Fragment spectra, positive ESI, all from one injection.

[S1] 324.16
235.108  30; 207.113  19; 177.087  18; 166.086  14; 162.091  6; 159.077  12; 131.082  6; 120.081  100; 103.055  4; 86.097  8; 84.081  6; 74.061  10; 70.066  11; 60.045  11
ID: Small ions: 159.077 C6H11N2O3+, 131.082 C5H11N2O2+, 120.081 C8H10N+, 86.097 C5H12N+. No formula scored well. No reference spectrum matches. Observed at 95 s.

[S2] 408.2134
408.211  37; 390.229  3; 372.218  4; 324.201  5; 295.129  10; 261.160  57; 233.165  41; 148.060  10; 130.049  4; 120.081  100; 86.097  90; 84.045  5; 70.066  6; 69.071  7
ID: Small ions: 148.060 C5H10NO4+, 120.081 C8H10N+, 86.097 C5H12N+, 84.045 C4H6NO+, 70.066 C4H8N+. No formula scored well. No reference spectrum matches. Observed at 111 s.

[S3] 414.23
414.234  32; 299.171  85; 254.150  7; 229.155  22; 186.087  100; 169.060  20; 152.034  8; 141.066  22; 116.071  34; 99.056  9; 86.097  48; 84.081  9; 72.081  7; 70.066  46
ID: Small ions: 152.034 C7H6NO3+, 141.066 C6H9N2O2+, 116.071 C5H10NO2+, 99.056 C4H7N2O+, 86.097 C5H12N+, 84.081 C5H10N+. No formula scored well. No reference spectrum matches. Observed at 111 s.

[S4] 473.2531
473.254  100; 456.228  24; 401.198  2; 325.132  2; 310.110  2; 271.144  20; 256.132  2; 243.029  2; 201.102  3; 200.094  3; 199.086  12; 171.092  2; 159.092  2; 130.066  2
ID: Small ions: 171.092 C11H11N2+, 159.092 C10H11N2+, 130.066 C9H8N+. No formula scored well. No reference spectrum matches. Observed at 180 s.

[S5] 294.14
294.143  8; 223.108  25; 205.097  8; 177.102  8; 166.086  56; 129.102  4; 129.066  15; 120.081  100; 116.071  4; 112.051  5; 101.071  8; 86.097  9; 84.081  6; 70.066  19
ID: Small ions: 129.066 C5H9N2O2+, 101.071 C4H9N2O+, 86.097 C5H12N+, 84.081 C5H10N+. No formula scored well. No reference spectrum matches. Observed at 91 s.

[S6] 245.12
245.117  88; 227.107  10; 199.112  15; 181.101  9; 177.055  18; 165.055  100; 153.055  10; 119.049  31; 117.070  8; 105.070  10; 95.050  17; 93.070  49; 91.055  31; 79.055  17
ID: Small ions: 95.050 C6H7O+, 93.070 C7H9+. No formula scored well. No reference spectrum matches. Observed at 179 s.

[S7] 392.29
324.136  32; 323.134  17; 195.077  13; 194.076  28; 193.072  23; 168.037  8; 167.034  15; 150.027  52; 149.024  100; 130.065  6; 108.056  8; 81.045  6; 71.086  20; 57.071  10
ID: Small ions: 130.065 C9H8N+, 108.056 C5H6N3+. No formula scored well. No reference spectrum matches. Observed at 185 s.

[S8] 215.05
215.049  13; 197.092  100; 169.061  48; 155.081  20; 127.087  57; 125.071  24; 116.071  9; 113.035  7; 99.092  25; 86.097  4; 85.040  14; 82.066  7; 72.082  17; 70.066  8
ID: Small ions: 169.061 C7H9N2O3+, 155.081 C7H11N2O2+, 127.087 C6H11N2O+, 125.071 C6H9N2O+, 116.071 C5H10NO2+, 113.035 C4H5N2O2+, 85.040 C3H5N2O+, 82.066 C5H8N+. No formula scored well. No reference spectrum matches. Observed at 44 s.

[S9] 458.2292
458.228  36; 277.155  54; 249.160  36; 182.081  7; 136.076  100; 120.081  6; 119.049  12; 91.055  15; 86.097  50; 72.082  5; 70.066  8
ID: Small ions: 136.076 C8H10NO+, 120.081 C8H10N+, 91.055 C7H7+, 86.097 C5H12N+. No formula scored well. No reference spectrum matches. Observed at 123 s.

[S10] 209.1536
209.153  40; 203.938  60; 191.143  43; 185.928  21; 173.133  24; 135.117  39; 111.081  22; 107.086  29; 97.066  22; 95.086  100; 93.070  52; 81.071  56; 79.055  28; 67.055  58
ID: Small ions: 135.117 C10H15+, 111.081 C7H11O+, 107.086 C8H11+, 95.086 C7H11+, 93.070 C7H9+, 81.071 C6H9+. No formula scored well. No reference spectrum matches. Observed at 170 s.

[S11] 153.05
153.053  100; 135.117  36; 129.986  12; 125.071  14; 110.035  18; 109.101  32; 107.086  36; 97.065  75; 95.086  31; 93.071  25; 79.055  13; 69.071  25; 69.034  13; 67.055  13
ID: No formula scored well. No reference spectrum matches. Observed at 22 s.

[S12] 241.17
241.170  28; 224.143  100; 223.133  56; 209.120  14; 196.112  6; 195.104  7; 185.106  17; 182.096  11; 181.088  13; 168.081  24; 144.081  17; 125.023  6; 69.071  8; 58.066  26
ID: Small ions: 144.081 C10H10N+. No formula scored well. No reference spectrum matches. Observed at 156 s.

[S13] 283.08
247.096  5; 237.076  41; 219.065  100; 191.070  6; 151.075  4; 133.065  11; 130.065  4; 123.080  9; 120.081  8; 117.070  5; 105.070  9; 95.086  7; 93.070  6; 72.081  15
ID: Small ions: 120.081 C8H10N+, 117.070 C9H9+, 105.070 C8H9+, 95.086 C7H11+, 93.070 C7H9+. No formula scored well. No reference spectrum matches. Observed at 152 s.

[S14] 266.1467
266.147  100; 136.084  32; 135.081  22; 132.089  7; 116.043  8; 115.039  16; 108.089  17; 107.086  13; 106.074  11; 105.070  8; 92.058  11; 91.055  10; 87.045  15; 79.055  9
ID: Best ion formula, uncertain: C15H21O4+. What was isolated is the M+1 isotope of that ion. Observed at 162 s.

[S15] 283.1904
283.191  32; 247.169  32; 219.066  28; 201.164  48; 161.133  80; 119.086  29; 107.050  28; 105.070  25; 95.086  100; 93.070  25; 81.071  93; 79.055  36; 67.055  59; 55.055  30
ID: Small ions: 161.133 C12H17+, 119.086 C9H11+, 107.050 C7H7O+, 105.070 C8H9+, 95.086 C7H11+, 93.070 C7H9+. No formula scored well. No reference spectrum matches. Observed at 178 s.

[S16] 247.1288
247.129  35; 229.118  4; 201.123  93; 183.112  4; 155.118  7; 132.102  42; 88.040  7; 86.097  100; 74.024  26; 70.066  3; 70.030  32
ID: Small ions: 155.118 C8H15N2O+, 132.102 C6H14NO2+, 88.040 C3H6NO2+, 86.097 C5H12N+. No formula scored well. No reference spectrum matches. Observed at 51 s.

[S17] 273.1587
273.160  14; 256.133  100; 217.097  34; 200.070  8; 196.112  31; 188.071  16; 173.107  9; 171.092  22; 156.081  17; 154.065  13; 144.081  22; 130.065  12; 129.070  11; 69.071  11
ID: Small ions: 173.107 C11H13N2+, 171.092 C11H11N2+, 156.081 C11H10N+, 144.081 C10H10N+, 130.065 C9H8N+, 129.070 C10H9+. No formula scored well. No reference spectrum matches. Observed at 167 s.

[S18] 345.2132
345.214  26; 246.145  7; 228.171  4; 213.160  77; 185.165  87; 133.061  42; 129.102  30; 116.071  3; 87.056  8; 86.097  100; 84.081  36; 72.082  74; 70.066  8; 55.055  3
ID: Small ions: 129.102 C6H13N2O+, 87.056 C3H7N2O+, 86.097 C5H12N+, 84.081 C5H10N+. No formula scored well. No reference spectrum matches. Observed at 35 s.

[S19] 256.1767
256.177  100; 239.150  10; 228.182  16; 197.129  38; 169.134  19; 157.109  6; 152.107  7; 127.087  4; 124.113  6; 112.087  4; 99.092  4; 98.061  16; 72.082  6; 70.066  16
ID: Small ions: 169.134 C9H17N2O+, 157.109 C6H13N4O+, 127.087 C6H11N2O+, 112.087 C5H10N3+, 99.092 C5H11N2+. No formula scored well. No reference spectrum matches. Observed at 42 s.

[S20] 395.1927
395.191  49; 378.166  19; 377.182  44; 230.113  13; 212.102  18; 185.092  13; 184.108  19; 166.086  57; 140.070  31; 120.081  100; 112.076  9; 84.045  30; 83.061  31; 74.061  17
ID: Small ions: 140.070 C7H10NO2+, 120.081 C8H10N+, 112.076 C6H10NO+, 84.045 C4H6NO+, 83.061 C4H7N2+. No formula scored well. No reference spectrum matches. Observed at 93 s.

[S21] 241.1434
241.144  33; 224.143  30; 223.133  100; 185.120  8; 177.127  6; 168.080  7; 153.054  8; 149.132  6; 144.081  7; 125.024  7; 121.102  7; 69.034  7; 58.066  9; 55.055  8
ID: Small ions: 149.132 C11H17+, 144.081 C10H10N+, 125.024 C6H5O3+, 121.102 C9H13+. No formula scored well. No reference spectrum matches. Observed at 154 s.

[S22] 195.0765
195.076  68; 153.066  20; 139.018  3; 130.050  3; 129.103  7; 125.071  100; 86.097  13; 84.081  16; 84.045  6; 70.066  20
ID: Small ions: 153.066 C7H9N2O2+, 129.103 C6H13N2O+, 125.071 C6H9N2O+. No formula scored well. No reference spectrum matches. Observed at 21 s.

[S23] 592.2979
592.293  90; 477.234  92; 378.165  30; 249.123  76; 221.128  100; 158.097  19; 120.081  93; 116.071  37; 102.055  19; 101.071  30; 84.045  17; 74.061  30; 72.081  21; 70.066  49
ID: Small ions: 158.097 C11H12N+, 120.081 C8H10N+, 116.071 C5H10NO2+, 102.055 C4H8NO2+, 101.071 C4H9N2O+, 84.045 C4H6NO+. No formula scored well. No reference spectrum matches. Observed at 140 s.

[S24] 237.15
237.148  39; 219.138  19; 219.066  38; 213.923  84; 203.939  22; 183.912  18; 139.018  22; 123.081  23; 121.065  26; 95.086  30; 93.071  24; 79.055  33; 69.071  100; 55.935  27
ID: Small ions: 123.081 C8H11O+, 121.065 C8H9O+, 95.086 C7H11+, 93.071 C7H9+, 79.055 C6H7+. No formula scored well. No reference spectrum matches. Observed at 145 s.

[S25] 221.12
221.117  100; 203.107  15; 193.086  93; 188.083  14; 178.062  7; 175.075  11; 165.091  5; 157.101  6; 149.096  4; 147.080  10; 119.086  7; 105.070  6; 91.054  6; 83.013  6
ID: No formula scored well. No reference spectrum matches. Observed at 155 s.

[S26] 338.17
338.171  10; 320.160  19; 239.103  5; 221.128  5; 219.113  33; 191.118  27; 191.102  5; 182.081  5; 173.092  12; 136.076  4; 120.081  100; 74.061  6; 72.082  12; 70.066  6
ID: Small ions: 120.081 C8H10N+. No formula scored well. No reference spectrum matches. Observed at 91 s.

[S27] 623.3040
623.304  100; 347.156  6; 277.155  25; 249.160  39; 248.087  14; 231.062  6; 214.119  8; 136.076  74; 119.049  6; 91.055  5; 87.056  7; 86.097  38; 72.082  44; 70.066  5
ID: Small ions: 136.076 C8H10NO+, 91.055 C7H7+, 87.056 C3H7N2O+, 86.097 C5H12N+. No formula scored well. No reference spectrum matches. Observed at 113 s.

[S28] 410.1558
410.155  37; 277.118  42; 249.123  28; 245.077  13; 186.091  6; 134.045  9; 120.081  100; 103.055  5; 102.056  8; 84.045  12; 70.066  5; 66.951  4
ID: Small ions: 120.081 C8H10N+, 103.055 C8H7+, 84.045 C4H6NO+. No formula scored well. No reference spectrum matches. Observed at 76 s.

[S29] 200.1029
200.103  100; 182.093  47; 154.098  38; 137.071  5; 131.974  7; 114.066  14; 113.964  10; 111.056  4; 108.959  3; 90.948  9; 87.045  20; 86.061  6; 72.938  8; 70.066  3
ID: Small ions: 154.098 C7H12N3O+, 137.071 C7H9N2O+, 114.066 C4H8N3O+, 111.056 C5H7N2O+, 87.045 C4H7O2+, 86.061 C4H8NO+. No formula scored well. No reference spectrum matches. Observed at 18 s.

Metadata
Organism: Penicillium expansum
Instrument: Q Exactive Plus
Preparation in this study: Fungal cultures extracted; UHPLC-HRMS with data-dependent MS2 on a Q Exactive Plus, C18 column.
Method: UHPLC-HRMS ddMS2 C18 Q Exactive Plus
Project: environmental fungi dataset 01
Keywords: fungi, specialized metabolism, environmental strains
